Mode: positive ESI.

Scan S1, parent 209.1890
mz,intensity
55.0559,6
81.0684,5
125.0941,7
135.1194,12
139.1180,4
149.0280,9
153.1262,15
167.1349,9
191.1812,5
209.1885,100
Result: Ion formula C14H25O+; adduct and structure open. A better scan would help confirm this. Elutes at 49 s.

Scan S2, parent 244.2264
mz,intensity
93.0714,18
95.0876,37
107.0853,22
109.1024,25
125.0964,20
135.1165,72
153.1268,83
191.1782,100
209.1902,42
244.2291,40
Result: Ion formula probably C14H30NO2+. This ion alone may not settle the call. Elutes at 49 s.

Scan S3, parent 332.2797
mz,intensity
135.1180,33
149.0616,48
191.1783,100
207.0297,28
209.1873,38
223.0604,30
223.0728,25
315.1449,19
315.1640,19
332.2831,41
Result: Ion formula probably C18H38NO4+. A better scan would help confirm this. Some main peaks are unassigned, so the spectrum may be mixed. Elutes at 49 s.

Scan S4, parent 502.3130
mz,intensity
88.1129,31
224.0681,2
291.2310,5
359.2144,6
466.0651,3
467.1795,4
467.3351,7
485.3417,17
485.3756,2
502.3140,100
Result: Formula: undetermined. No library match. Elutes at 51 s.

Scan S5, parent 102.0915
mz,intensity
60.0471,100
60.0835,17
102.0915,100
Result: Ion formula probably C5H12NO+. Elutes at 52 s.

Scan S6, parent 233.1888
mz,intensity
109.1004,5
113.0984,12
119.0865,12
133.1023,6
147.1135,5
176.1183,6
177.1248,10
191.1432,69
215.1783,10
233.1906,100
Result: Likely formula C16H24O ([M+H]+, ion C16H25O+). A better scan would help confirm this. Estimated probability 0.71. Elutes at 53 s.
Peak assignments: 109.1004 C8H13+ (loss of C8H12O) | 191.1432 C13H19O+ (loss of C3H6) | 215.1783 C16H23+ (loss of H2O) | 233.1906 precursor

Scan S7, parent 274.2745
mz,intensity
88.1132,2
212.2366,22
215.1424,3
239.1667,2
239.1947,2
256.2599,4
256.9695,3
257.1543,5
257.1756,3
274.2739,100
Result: Ion formula C16H36NO2+; adduct and structure open. Elutes at 53 s.

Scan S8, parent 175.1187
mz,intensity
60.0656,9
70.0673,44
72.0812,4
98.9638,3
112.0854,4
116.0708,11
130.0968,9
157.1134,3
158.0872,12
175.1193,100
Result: Ion formula C6H15N4O2+; adduct and structure open. A better scan would help confirm this. Elutes at 55 s.

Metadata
Species: Mus musculus
Strain: C57BL/6
Material: lipid standards
Run type: standard
Data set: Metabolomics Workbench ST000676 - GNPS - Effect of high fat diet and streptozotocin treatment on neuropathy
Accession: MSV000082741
